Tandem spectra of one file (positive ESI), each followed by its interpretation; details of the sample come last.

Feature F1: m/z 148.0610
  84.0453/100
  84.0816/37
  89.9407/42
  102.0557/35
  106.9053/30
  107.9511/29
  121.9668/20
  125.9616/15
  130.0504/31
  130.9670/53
C5H9NO4, seen as [M+H]+; assigned to glutamic acid, NC(CCC(=O)O)C(=O)O. Much of the strong signal is not assigned to this ion. tR 8.6 min.

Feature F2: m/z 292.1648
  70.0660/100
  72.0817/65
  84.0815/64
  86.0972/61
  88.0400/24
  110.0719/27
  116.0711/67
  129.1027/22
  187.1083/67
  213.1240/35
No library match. No formula scored well. Small ions: 129.1027 C6H13N2O+, 116.0711 C5H10NO2+, 110.0719 C5H8N3+, 88.0400 C3H6NO2+, 86.0972 C5H12N+, 84.0815 C5H10N+, 72.0817 C4H10N+, 70.0660 C4H8N+. Commonly read as 110.0719 (histidine immonium), 86.0972 (leucine or isoleucine immonium), 84.0815 (lysine or pipecolate immonium), though other structures fit. tR 9.2 min.

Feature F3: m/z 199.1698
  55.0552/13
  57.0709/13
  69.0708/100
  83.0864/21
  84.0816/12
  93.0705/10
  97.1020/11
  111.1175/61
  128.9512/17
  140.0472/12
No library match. No formula scored well. Small ions: 111.1175 C8H15+, 97.1020 C7H13+, 83.0864 C6H11+, 69.0708 C5H9+. tR 9.0 min.

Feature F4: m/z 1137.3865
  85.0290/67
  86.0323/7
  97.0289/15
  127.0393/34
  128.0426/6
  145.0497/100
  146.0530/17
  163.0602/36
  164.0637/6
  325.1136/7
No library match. No formula scored well. Small ions: 97.0289 C5H5O2+, 85.0290 C4H5O2+. tR 9.0 min.

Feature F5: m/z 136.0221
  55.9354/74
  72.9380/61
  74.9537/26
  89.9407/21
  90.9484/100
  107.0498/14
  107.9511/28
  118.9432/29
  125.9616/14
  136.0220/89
Reads as inorganic or metal-containing ion. tR 8.6 min.

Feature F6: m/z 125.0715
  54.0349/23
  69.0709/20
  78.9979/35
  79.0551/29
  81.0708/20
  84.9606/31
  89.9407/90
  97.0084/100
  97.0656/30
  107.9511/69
Ion formula probably C6H9N2O+. This spectrum alone may not be enough to confirm it. Much of the strong signal is not assigned to this ion. tR 8.9 min.

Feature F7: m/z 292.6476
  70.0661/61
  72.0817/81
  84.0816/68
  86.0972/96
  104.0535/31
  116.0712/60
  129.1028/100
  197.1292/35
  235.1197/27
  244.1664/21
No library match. No formula scored well. Small ions: 86.0972 C5H12N+, 84.0816 C5H10N+, 72.0817 C4H10N+, 70.0661 C4H8N+. Commonly read as 86.0972 (leucine or isoleucine immonium), 84.0816 (lysine or pipecolate immonium), 70.0661 (proline immonium), though other structures fit. tR 9.2 min.

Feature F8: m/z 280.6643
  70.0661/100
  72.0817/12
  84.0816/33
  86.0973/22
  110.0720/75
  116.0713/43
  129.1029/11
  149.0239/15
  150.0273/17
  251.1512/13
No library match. No formula scored well. Small ions: 72.0817 C4H10N+, 70.0661 C4H8N+. Commonly read as 70.0661 (proline immonium), though other structures fit. tR 8.8 min.

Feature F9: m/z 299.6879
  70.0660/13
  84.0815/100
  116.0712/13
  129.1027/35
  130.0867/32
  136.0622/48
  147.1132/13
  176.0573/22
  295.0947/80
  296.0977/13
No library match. No formula scored well. Small ions: 84.0815 C5H10N+, 70.0660 C4H8N+. Commonly read as 84.0815 (lysine or pipecolate immonium), though other structures fit. tR 9.0 min.

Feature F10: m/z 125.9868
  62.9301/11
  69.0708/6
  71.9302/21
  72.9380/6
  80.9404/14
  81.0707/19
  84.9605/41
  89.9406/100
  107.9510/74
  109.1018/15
Reads as inorganic or metal-containing ion. tR 9.2 min.

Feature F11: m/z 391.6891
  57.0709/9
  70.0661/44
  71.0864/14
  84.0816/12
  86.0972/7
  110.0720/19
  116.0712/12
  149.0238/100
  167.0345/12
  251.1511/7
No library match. No formula scored well. Small ions: 116.0712 C5H10NO2+, 110.0720 C5H8N3+, 86.0972 C5H12N+, 84.0816 C5H10N+, 71.0864 C5H11+, 70.0661 C4H8N+. Commonly read as 110.0720 (histidine immonium), 70.0661 (proline immonium), though other structures fit. tR 8.6 min.

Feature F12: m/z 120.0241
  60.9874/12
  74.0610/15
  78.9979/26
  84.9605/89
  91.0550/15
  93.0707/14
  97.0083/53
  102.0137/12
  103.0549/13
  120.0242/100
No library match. No formula scored well. Losses from the precursor: H2O to 102.0137. tR 9.0 min.

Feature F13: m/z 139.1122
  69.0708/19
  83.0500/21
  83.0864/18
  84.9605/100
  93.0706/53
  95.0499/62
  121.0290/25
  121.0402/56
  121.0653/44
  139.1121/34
The ion is C9H15O+. tR 9.1 min.

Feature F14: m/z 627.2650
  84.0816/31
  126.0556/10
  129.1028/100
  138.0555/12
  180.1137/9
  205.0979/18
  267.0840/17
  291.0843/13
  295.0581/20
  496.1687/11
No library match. No formula scored well. Small ions: 138.0555 C7H8NO2+, 129.1028 C6H13N2O+, 126.0556 C6H8NO2+, 84.0816 C5H10N+. Commonly read as 84.0816 (lysine or pipecolate immonium), though other structures fit. tR 8.9 min.

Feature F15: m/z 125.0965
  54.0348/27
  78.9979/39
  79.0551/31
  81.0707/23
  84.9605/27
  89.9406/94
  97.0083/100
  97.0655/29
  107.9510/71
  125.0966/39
Ion formula probably C8H13O+. This spectrum alone may not be enough to confirm it. Much of the strong signal is not assigned to this ion. tR 9.0 min.

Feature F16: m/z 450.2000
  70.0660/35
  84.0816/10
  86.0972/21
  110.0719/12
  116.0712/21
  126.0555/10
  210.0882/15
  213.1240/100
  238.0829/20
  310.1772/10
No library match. No formula scored well. Small ions: 126.0555 C6H8NO2+, 116.0712 C5H10NO2+, 110.0719 C5H8N3+, 86.0972 C5H12N+, 84.0816 C5H10N+, 70.0660 C4H8N+. Commonly read as 86.0972 (leucine or isoleucine immonium), 70.0660 (proline immonium), though other structures fit. tR 9.1 min.

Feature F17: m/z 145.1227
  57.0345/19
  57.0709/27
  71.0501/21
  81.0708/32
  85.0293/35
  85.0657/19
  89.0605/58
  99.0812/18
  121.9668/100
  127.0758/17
Likely formula C8H16O2 ([M+H]+, ion C8H17O2+). tR 9.1 min.
Peaks: m/z 99.0812 C6H11O+ loss of C2H6O; m/z 85.0657 C5H9O+ loss of C3H8O; m/z 81.0708 C6H9+ loss of C2H8O2; m/z 71.0501 C4H7O+ loss of C4H10O; m/z 57.0709 C4H9+ loss of C4H8O2; m/z 57.0345 C3H5O+ loss of C5H12O
Structure candidates for C8H16O2 [M+H]+, most likely first: octanoate, CCCCCCCC(=O)O (0.25); 5-Methylheptanoic acid, CCC(C)CCCC(=O)O (0.05); none of these (0.70)

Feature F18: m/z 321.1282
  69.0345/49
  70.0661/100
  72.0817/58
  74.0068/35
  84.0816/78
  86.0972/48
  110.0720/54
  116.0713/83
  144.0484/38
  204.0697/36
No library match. Tentative formulas, best first: C16H21N2O3S+ (86% of fragment height). Small ions: 116.0713 C5H10NO2+, 110.0720 C5H8N3+, 86.0972 C5H12N+, 84.0816 C5H10N+, 72.0817 C4H10N+, 70.0661 C4H8N+, 69.0345 C4H5O+. Commonly read as 110.0720 (histidine immonium), 86.0972 (leucine or isoleucine immonium), 84.0816 (lysine or pipecolate immonium), though other structures fit. tR 8.9 min.

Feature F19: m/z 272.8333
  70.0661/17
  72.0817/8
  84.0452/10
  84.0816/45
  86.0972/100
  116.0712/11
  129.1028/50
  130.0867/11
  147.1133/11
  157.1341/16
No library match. No formula scored well. Small ions: 72.0817 C4H10N+, 70.0661 C4H8N+. Commonly read as 70.0661 (proline immonium), though other structures fit. tR 8.5 min.

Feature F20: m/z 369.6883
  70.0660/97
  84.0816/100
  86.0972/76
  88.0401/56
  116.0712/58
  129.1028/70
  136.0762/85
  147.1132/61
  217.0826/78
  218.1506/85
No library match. No formula scored well. Small ions: 147.1132 C6H15N2O2+, 136.0762 C8H10NO+, 129.1028 C6H13N2O+, 116.0712 C5H10NO2+, 88.0401 C3H6NO2+, 86.0972 C5H12N+, 84.0816 C5H10N+, 70.0660 C4H8N+. Commonly read as 136.0762 (tyrosine immonium), 86.0972 (leucine or isoleucine immonium), 84.0816 (lysine or pipecolate immonium), though other structures fit. tR 9.2 min.

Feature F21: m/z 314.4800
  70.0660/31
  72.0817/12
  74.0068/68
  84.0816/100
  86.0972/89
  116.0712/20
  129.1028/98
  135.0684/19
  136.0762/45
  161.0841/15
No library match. No formula scored well. Small ions: 86.0972 C5H12N+, 84.0816 C5H10N+, 72.0817 C4H10N+, 70.0660 C4H8N+. Commonly read as 86.0972 (leucine or isoleucine immonium), 84.0816 (lysine or pipecolate immonium), 70.0660 (proline immonium), though other structures fit. tR 8.8 min.

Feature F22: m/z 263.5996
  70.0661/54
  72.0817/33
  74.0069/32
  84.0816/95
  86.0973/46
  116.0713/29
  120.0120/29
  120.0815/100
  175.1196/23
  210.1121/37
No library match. No formula scored well. tR 8.8 min.

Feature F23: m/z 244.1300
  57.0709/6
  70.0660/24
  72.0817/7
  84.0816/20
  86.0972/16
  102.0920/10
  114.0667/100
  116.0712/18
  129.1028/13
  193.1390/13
Ion formula probably C10H18N3O4+. This spectrum alone may not be enough to confirm it. tR 8.7 min.
Peaks: m/z 129.1028 C6H13N2O+ loss of C4H5NO3; m/z 114.0667 C4H8N3O+ loss of C6H10O3; m/z 102.0920 C5H12NO+ loss of C5H6N2O3; m/z 86.0972 C5H12N+ loss of C5H6N2O4; m/z 84.0816 C5H10N+ loss of C5H8N2O4; m/z 72.0817 C4H10N+ loss of C6H8N2O4; m/z 70.0660 C4H8N+ loss of C6H10N2O4; m/z 57.0709 C4H9+ loss of C6H9N3O4
Structure candidates for C10H17N3O4 [M+H]+, most likely first: Pro-Gly-Ala, CC(NC(=O)CNC(=O)C1CCCN1)C(=O)O (0.29); none of these (0.71)

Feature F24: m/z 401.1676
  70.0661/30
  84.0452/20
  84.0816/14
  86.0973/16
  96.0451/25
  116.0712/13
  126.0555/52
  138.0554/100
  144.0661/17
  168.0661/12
Ion formula probably C16H25N4O8+. tR 8.8 min.
Peaks: m/z 168.0661 C8H10NO3+; m/z 144.0661 C6H10NO3+; m/z 138.0554 C7H8NO2+; m/z 126.0555 C6H8NO2+; m/z 116.0712 C5H10NO2+; m/z 96.0451 C5H6NO+; m/z 86.0973 C5H12N+; m/z 84.0816 C5H10N+; m/z 84.0452 C4H6NO+; m/z 70.0661 C4H8N+

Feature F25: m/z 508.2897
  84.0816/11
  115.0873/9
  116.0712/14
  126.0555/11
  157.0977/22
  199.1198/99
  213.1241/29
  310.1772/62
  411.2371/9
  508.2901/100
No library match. No formula scored well. Small ions: 126.0555 C6H8NO2+, 116.0712 C5H10NO2+, 115.0873 C5H11N2O+, 84.0816 C5H10N+. tR 8.9 min.

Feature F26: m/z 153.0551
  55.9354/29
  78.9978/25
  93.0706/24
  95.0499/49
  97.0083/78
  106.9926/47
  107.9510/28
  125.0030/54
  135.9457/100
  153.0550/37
Ion formula probably C8H9O3+. Another ion of the same compound would help confirm this. Much of the strong signal is not assigned to this ion. tR 9.0 min.

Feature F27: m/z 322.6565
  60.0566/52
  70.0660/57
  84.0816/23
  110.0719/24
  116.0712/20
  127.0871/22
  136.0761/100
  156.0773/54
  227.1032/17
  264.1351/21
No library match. No formula scored well. Small ions: 116.0712 C5H10NO2+, 110.0719 C5H8N3+, 84.0816 C5H10N+, 70.0660 C4H8N+. Commonly read as 110.0719 (histidine immonium), 84.0816 (lysine or pipecolate immonium), 70.0660 (proline immonium), though other structures fit. tR 9.1 min.

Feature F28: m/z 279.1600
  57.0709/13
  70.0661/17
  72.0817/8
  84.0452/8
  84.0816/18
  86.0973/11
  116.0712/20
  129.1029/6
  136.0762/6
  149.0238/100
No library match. No formula scored well. Small ions: 129.1029 C6H13N2O+, 116.0712 C5H10NO2+, 86.0973 C5H12N+, 84.0816 C5H10N+, 84.0452 C4H6NO+, 72.0817 C4H10N+, 70.0661 C4H8N+. Commonly read as 84.0816 (lysine or pipecolate immonium), 70.0661 (proline immonium), though other structures fit. tR 9.1 min.

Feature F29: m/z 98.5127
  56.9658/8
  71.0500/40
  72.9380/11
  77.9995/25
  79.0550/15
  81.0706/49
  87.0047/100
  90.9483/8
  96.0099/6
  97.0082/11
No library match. No formula scored well. tR 9.0 min.

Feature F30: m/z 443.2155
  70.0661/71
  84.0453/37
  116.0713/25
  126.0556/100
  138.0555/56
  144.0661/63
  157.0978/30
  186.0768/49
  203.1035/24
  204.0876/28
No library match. No formula scored well. Small ions: 157.0978 C7H13N2O2+, 144.0661 C6H10NO3+, 138.0555 C7H8NO2+, 126.0556 C6H8NO2+, 116.0713 C5H10NO2+, 84.0453 C4H6NO+, 70.0661 C4H8N+. Commonly read as 84.0453 (glutamate or glutamine fragment), 70.0661 (proline immonium), though other structures fit. tR 8.6 min.

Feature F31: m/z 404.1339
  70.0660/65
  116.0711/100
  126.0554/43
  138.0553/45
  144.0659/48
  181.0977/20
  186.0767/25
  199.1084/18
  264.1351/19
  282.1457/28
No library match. No formula scored well. Small ions: 144.0659 C6H10NO3+, 126.0554 C6H8NO2+, 116.0711 C5H10NO2+, 70.0660 C4H8N+. Commonly read as 70.0660 (proline immonium), though other structures fit. tR 8.9 min.

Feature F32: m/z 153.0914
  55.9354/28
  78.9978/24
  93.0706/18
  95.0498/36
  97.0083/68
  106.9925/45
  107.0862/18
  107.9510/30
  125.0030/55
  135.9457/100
The ion is C9H13O2+. This scan alone may not settle the call. Much of the strong signal is not assigned to this ion. tR 9.1 min.

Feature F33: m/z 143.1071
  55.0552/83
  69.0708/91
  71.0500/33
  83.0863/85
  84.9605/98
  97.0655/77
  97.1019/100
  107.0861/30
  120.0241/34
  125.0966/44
Likely formula C8H14O2 ([M+H]+, ion C8H15O2+). tR 9.1 min.
Peaks: m/z 125.0966 C8H13O+ loss of H2O; m/z 107.0861 C8H11+ loss of 2 H2O; m/z 97.1019 C7H13+ loss of CH2O2; m/z 97.0655 C6H9O+ loss of C2H6O; m/z 83.0863 C6H11+ loss of C2H4O2; m/z 71.0500 C4H7O+ loss of C4H8O; m/z 69.0708 C5H9+ loss of C3H6O2; m/z 55.0552 C4H7+ loss of C4H8O2

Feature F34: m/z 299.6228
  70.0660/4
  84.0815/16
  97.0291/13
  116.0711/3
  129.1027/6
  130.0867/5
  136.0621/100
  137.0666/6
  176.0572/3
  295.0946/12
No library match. No formula scored well. Small ions: 97.0291 C5H5O2+, 84.0815 C5H10N+. Commonly read as 84.0815 (lysine or pipecolate immonium), though other structures fit. tR 9.0 min.

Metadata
Source: Mus musculus
Acquired on: Q-Exactive
Study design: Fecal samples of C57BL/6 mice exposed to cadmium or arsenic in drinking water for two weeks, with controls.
Run details: material: feces; medium: drinking water; strain: C57BL/6; method: nanoLC Q-Exactive positive DDA; time: 2 weeks exposure
Data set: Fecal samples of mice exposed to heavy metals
